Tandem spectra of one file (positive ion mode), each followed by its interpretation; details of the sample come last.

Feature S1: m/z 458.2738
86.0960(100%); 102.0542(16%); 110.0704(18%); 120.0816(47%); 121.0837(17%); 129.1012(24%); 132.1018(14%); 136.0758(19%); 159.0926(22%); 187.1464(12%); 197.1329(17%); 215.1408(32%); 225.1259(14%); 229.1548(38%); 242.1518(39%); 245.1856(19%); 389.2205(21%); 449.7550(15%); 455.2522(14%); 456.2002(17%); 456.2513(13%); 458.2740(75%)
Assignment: Fragments with one fitting formula: 136.0758 C8H10NO+, 120.0816 C8H10N+, 110.0704 C5H8N3+, 102.0542 C4H8NO2+, 86.0960 C5H12N+. Often a marker: 136.0758 (tyrosine immonium), 120.0816 (phenylalanine immonium), 110.0704 (histidine immonium); isomers are possible. RT 3.3 min.

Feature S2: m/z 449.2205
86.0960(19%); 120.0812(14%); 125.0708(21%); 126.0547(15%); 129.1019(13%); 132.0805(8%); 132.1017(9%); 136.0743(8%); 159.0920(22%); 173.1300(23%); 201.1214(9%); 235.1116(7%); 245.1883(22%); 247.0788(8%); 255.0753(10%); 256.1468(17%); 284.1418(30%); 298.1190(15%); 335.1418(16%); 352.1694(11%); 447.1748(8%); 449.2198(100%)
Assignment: Fragments with one fitting formula: 159.0920 C10H11N2+, 132.0805 C9H10N+, 120.0812 C8H10N+, 86.0960 C5H12N+. Often a marker: 159.0920 (tryptophan immonium), 120.0812 (phenylalanine immonium), 86.0960 (leucine or isoleucine immonium); isomers are possible. RT 3.5 min.

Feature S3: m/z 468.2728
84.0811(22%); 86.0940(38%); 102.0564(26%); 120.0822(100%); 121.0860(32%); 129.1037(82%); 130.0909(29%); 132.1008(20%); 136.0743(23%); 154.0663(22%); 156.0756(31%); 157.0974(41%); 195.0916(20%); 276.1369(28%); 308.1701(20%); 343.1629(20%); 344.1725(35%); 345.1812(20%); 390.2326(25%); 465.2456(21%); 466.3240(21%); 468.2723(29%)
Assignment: Fragments with one fitting formula: 84.0811 C5H10N+. Often a marker: 84.0811 (lysine or pipecolate immonium); isomers are possible. RT 3.8 min.

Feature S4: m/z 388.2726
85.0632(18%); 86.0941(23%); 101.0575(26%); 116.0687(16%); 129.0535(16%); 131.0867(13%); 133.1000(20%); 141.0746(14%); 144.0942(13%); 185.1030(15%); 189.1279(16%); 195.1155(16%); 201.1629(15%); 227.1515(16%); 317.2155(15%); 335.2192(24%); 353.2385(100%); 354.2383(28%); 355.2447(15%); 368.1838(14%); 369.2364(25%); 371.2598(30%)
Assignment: Tentative composition C20H38NO6+. This ion alone may not settle the call. RT 4.2 min.

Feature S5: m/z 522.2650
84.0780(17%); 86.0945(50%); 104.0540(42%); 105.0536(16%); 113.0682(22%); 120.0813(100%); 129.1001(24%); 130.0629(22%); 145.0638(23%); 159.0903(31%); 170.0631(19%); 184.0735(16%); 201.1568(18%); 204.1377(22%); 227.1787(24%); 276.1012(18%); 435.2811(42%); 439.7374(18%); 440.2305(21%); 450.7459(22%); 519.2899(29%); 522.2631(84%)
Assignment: Fragments with one fitting formula: 120.0813 C8H10N+. Often a marker: 120.0813 (phenylalanine immonium); isomers are possible. RT 4.5 min.

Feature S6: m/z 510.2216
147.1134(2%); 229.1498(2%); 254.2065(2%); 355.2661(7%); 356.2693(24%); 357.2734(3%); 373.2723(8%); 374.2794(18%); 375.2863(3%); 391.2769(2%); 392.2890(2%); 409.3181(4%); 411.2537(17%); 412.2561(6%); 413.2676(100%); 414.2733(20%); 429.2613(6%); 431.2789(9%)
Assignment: Tentative composition C24H38NaO8S+. The selected precursor is its M+1 isotope peak. Estimated probability 0.69. RT 4.7 min.

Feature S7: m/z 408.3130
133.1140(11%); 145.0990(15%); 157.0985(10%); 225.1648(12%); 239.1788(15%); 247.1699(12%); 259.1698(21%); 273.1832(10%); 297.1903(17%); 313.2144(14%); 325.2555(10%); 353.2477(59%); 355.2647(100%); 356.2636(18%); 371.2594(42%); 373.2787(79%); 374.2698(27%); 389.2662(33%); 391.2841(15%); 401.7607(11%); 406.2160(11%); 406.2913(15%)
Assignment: Losses from the precursor: NH3 to 391.2841. The ion is C24H42NO4+. RT 4.8 min.

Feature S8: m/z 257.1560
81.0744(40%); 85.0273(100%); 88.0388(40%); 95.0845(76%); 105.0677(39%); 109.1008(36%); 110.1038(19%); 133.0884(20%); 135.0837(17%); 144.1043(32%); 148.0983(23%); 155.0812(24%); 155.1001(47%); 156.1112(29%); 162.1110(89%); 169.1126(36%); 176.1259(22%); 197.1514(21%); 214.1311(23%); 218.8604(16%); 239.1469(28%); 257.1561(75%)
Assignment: Fragments with one fitting formula: 109.1008 C8H13+, 88.0388 C3H6NO2+. RT 4.9 min.

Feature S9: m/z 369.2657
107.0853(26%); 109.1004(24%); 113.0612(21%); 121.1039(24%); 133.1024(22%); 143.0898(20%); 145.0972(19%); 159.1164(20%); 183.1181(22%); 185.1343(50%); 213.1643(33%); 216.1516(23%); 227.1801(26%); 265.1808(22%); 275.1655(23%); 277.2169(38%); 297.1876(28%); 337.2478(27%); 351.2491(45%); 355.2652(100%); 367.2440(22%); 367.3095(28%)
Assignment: Tentative composition C21H37O5+. Some main peaks are unassigned, so the spectrum may be mixed. RT 5.8 min.

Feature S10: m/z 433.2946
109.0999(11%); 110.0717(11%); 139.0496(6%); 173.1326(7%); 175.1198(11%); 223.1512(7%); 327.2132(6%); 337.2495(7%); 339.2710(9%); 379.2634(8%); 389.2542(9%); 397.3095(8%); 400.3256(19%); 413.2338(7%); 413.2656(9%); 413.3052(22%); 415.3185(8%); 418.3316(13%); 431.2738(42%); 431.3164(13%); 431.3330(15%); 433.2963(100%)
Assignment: Fragments with one fitting formula: 173.1326 C13H17+, 139.0496 C6H7N2O2+. RT 5.8 min.

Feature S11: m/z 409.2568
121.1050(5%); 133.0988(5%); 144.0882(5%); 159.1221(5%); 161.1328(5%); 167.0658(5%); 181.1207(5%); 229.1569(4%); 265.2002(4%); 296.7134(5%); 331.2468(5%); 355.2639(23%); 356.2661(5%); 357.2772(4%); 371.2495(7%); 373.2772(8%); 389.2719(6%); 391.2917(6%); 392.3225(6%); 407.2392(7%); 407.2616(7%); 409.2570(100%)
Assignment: Losses from the precursor: HCl to 373.2772. Fragments with one fitting formula: 161.1328 C12H17+. RT 5.9 min.

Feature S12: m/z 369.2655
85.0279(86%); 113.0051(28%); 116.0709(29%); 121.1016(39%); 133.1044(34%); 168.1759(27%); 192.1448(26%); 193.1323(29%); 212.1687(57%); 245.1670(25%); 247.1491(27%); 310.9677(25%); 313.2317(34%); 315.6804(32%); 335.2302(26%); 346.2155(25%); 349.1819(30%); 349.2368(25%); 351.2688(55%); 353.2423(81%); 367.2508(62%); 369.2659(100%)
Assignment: Tentative composition C21H37O5+. RT 6.2 min.

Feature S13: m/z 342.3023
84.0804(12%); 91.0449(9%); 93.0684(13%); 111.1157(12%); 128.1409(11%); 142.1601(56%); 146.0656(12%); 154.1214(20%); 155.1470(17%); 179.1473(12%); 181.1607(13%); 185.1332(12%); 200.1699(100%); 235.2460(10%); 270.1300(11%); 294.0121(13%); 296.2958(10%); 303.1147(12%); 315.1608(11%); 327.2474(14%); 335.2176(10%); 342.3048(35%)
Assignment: Losses from the precursor: CH2O2 to 296.2958. Tentative composition C20H40NO3+. Some main peaks are unassigned, so the spectrum may be mixed. RT 6.3 min.

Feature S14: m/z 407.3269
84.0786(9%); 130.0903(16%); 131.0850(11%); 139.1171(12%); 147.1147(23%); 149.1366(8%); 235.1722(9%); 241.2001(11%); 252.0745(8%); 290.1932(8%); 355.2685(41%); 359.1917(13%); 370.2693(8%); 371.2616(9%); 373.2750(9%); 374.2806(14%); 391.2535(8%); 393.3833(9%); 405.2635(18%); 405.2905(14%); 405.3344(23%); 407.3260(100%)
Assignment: Fragments with one fitting formula: 131.0850 C10H11+. RT 6.5 min.

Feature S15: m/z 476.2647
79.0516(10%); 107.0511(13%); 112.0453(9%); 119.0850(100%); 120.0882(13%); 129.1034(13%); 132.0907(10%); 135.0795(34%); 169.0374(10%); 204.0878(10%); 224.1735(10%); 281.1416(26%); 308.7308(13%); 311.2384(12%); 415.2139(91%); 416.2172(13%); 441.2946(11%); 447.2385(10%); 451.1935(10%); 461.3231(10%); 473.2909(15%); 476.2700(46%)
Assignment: Fragments with one fitting formula: 119.0850 C9H11+. RT 6.6 min.

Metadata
Organism or sample type: Mus musculus
Instrument: maXis
Sample: extract: ethanol-water (9:1); treatment: high-fat diet; material: feces; health: obese no IgA; genotype: Iga knockout; method: reverse phase C18, ESI positive, maXis Impact HD; time: 11 months; strain: C57Bl/6; antibiotics: none
Data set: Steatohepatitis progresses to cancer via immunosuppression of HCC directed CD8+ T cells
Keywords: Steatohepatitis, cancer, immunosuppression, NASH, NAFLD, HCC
